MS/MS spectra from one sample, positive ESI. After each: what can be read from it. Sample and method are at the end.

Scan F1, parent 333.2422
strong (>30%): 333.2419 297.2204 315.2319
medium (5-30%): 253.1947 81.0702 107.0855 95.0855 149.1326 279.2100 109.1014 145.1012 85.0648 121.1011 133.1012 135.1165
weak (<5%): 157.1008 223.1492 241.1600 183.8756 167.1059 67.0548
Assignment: [M+H]+ of C21H32O3; a weak lead is Alfaxalone, CC(=O)C1CCC2C3CCC4CC(O)CCC4(C)C3C(=O)CC12C or something close to it. Class: Steroids and steroid derivatives. Estimated probability 0.67. RT 3.3 min.
Assigned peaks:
67.0548 C5H7+
81.0702 C6H9+
85.0648 C5H9O+
95.0855 C7H11+
107.0855 C8H11+
109.1014 C8H13+
121.1011 C9H13+
133.1012 C10H13+
135.1165 C10H15+
145.1012 C11H13+
149.1326 C11H17+
157.1008 C12H13+
167.1059 C10H15O2+
253.1947 C19H25+ (C2H8O3 lost)
279.2100 C21H27+ (3 H2O lost)
297.2204 C21H29O+ (2 H2O lost)
315.2319 C21H31O2+ (H2O lost)
333.2419 C21H33O3+ (precursor)
Possible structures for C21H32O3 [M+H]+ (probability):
Alfaxalone, CC(=O)C1CCC2C3CCC4CC(O)CCC4(C)C3C(=O)CC12C 45%
CC(=O)C1CCC2C3CCC4CC(O)CCC4(C)C3C3OC3C12C 7%
CC(=O)C1CCC2C3CCC4CC(O)CCC4(C)C34OC4CC12C 5%
CC1OC2C(=O)C3C(CCC4CC(O)CCC43C)C3CCC1C23C 5%
CC(=O)C1CCC2C3CCC4CCC(O)CC4(C)C3C(=O)CC12C 5%
not listed 33%

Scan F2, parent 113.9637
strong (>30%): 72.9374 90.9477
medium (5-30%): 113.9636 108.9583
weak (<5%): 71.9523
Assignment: Reads as iron adduct ion (FeC2H4NO+). Estimated probability 0.97. RT 3.6 min.

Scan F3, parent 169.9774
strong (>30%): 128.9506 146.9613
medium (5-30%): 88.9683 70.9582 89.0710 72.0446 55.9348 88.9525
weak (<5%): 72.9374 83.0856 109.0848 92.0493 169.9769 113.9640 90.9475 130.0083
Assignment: Reads as inorganic or metal-containing ion. Estimated probability 0.80. RT 3.4 min.

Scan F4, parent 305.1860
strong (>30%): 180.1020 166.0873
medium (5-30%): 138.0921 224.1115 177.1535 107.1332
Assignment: C17H25N2O3+; most likely C17H24N2O3 as [M+H]+. No structure assigned. A better scan would help confirm this. Estimated probability 0.72. RT 3.5 min.
Assigned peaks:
138.0921 C8H12NO+
180.1020 C10H14NO2+

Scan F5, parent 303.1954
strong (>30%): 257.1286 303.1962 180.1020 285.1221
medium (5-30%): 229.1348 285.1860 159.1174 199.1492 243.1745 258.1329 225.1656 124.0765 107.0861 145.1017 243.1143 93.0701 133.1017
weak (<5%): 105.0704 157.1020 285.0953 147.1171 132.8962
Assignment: Tentative composition C19H27O3+. A better scan would help confirm this. Much of the strong signal is not assigned to this ion. RT 3.6 min.

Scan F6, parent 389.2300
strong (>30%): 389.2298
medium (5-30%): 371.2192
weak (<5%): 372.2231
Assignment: Tentatively Arbaprostil, CCCCCC(C)(O)C=CC1C(O)CC(=O)C1CC=CCCCC(=O)O (C21H34O5, [M+Na]+). Class: Fatty Acyls. Estimated probability 0.65. RT 3.4 min.
Assigned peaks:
371.2192 C21H32NaO4+ (H2O lost)
389.2298 C21H34NaO5+ (precursor)
Possible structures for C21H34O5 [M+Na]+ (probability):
Arbaprostil, CCCCCC(C)(O)C=CC1C(O)CC(=O)C1CC=CCCCC(=O)O 65%
Prostaglandin E2 methyl ester, CCCCCC(O)C=CC1C(O)CC(=O)C1CC=CCCCC(=O)OC 4%
CCCCCC(O)C=CC1C(CCCCCCC(=O)O)=C(C=O)CC1O 3%
not listed 28%

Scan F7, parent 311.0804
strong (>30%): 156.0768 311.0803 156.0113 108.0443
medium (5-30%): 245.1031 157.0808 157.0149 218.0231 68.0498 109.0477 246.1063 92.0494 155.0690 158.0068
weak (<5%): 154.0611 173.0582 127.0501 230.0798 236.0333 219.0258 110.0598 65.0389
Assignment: [M+H]+ of C12H14N4O4S, probably Sulfadimethoxine, COc1cc(NS(=O)(=O)c2ccc(N)cc2)nc(OC)n1. Class: Benzene and substituted derivatives. Estimated probability 0.79. RT 3.6 min.
Assigned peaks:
68.0498 C4H6N+
92.0494 C6H6N+ (*c1ccc(N)cc1)
108.0443 C6H6NO+
156.0113 C6H6NO2S+ (*S(=O)(=O)c1ccc(N)cc1)
156.0768 C6H10N3O2+ (*Nc1cc(OC)nc(OC)n1)
218.0231 C6H8N3O4S+ (*S(=O)(=O)Nc1cc(OC)nc(OC)n1)
245.1031 C12H13N4O2+ (H2O2S lost)
311.0803 C12H15N4O4S+ (precursor)
Possible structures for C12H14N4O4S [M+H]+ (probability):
Sulfadimethoxine, COc1cc(NS(=O)(=O)c2ccc(N)cc2)nc(OC)n1 79%
sulphamoprine, COc1cc(OC)nc(NS(=O)(=O)c2ccc(N)cc2)n1 9%
Sulfadoxine, COc1ncnc(NS(=O)(=O)c2ccc(N)cc2)c1OC 5%
not listed 7%

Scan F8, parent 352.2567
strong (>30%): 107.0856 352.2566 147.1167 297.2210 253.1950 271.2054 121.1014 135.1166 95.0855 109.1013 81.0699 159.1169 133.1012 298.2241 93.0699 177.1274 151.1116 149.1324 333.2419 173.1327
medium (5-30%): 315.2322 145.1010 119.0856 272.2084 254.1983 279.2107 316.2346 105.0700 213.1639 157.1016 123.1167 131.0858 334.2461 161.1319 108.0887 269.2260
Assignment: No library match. No confident formula. Precursor loses H2O to 334.2461, 2 H2O to 316.2346, 3 H2O to 298.2241. Low-mass fragments fit 151.1116 C10H15O+, 149.1324 C11H17+, 147.1167 C11H15+, 145.1010 C11H13+, 135.1166 C10H15+, 133.1012 C10H13+, 131.0858 C10H11+, 123.1167 C9H15+, 121.1014 C9H13+, 119.0856 C9H11+, 109.1013 C8H13+, 107.0856 C8H11+, 105.0700 C8H9+, 95.0855 C7H11+, 93.0699 C7H9+, 81.0699 C6H9+. RT 3.4 min.

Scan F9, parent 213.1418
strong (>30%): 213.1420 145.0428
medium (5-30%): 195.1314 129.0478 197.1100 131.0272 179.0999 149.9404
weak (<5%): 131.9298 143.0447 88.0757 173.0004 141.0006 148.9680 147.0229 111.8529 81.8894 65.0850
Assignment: Reads as inorganic or metal-containing ion. A better scan would help confirm this. Estimated probability 0.78. RT 3.6 min.

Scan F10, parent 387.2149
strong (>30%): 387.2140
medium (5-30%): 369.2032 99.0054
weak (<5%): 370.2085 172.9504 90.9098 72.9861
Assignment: Tentative composition C21H32NaO5+. A better scan would help confirm this. Estimated probability 0.89. RT 3.5 min.
Assigned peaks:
99.0054 C2H4NaO3+
369.2032 C21H30NaO4+ (H2O lost)
387.2140 C21H32NaO5+ (precursor)

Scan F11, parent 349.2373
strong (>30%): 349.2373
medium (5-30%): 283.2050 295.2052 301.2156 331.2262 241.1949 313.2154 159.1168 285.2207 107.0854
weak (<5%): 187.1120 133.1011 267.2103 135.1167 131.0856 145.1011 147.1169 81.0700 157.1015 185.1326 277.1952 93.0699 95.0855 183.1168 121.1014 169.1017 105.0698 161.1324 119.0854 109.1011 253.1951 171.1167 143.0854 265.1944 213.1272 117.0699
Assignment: Tentatively Alfadolone, CC12CC(=O)C3C(CCC4CC(O)CCC43C)C1CCC2C(=O)CO (C21H32O4, [M+H]+). Class: Steroids and steroid derivatives. Estimated probability 0.61. RT 3.3 min.
Assigned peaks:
81.0700 C6H9+
93.0699 C7H9+
95.0855 C7H11+
105.0698 C8H9+
107.0854 C8H11+
109.1011 C8H13+
117.0699 C9H9+
119.0854 C9H11+
121.1014 C9H13+
131.0856 C10H11+
133.1011 C10H13+
135.1167 C10H15+
143.0854 C11H11+
145.1011 C11H13+
147.1169 C11H15+
157.1015 C12H13+
159.1168 C12H15+
161.1324 C12H17+
169.1017 C13H13+
171.1167 C13H15+
183.1168 C14H15+
185.1326 C14H17+
187.1120 C13H15O+
241.1949 C18H25+
253.1951 C19H25+ (C2H8O4 lost)
265.1944 C20H25+ (CH8O4 lost)
267.2103 C20H27+ (CH6O4 lost)
277.1952 C21H25+ (H8O4 lost)
283.2050 C20H27O+ (CH6O3 lost)
285.2207 C20H29O+ (CH2O2 + H2O lost)
295.2052 C21H27O+ (3 H2O lost)
301.2156 C20H29O2+ (CH4O2 lost)
313.2154 C21H29O2+ (2 H2O lost)
331.2262 C21H31O3+ (H2O lost)
349.2373 C21H33O4+ (precursor)
Possible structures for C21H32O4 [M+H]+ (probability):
Alfadolone, CC12CC(=O)C3C(CCC4CC(O)CCC43C)C1CCC2C(=O)CO 61%
CC(=O)C1(O)CCC2C3CCC4CC(O)CCC4(C)C3C(=O)CC21C 7%
CC12CCCCC1CCC1C2C2CC3(C(O)O2)C(C(=O)CO)CCC13 5%
CC12CCC(O)CC1CCC1C2C(=O)CC2(C)C1CCC(=O)C2(C)O 4%
not listed 23%

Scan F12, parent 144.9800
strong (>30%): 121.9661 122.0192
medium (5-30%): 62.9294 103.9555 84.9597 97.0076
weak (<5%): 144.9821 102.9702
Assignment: Reads as inorganic or metal-containing ion. Estimated probability 0.80. RT 3.7 min.

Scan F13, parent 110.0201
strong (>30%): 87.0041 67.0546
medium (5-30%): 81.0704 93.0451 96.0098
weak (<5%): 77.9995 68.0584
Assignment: Reads as magnesium adduct ion (MgC2H4N3O+). A better scan would help confirm this. Estimated probability 0.90. RT 3.5 min.

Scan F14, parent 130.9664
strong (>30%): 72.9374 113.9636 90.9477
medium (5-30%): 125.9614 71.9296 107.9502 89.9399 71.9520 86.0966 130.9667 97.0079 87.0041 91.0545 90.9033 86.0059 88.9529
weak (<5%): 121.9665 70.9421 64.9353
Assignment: Reads as inorganic or metal-containing ion. Estimated probability 0.80. RT 3.3 min.

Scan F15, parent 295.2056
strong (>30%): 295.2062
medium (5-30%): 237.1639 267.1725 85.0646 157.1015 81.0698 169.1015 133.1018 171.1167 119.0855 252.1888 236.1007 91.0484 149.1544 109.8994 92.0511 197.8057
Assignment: [M+H-H2O]+ of C21H28O2, probably dydrogesterone, CC(=O)C1CCC2C3C=CC4=CC(=O)CCC4(C)C3CCC12C. A better scan would help confirm this. Estimated probability 0.73. RT 3.6 min.
Assigned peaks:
81.0698 C6H9+
85.0646 C5H9O+
119.0855 C9H11+
133.1018 C10H13+
157.1015 C12H13+
169.1015 C13H13+
171.1167 C13H15+
237.1639 C18H21+ (C3H6O lost)
295.2062 C21H27O+ (precursor)
Possible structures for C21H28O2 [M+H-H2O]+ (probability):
dydrogesterone, CC(=O)C1CCC2C3C=CC4=CC(=O)CCC4(C)C3CCC12C 73%
not listed 27%

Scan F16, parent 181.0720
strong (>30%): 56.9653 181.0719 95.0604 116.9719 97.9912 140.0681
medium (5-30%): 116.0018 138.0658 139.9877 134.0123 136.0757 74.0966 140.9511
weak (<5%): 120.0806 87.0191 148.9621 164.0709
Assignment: Tentative composition C7H9N4O2+. The call may need more than this one scan. RT 3.5 min.

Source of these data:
Sample origin: Rattus
Instrument: Q Exactive
Preparation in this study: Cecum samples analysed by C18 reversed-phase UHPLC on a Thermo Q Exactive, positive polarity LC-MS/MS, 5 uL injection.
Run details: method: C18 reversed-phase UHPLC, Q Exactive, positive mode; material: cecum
Study: SEED - Rat Cecum
Accession: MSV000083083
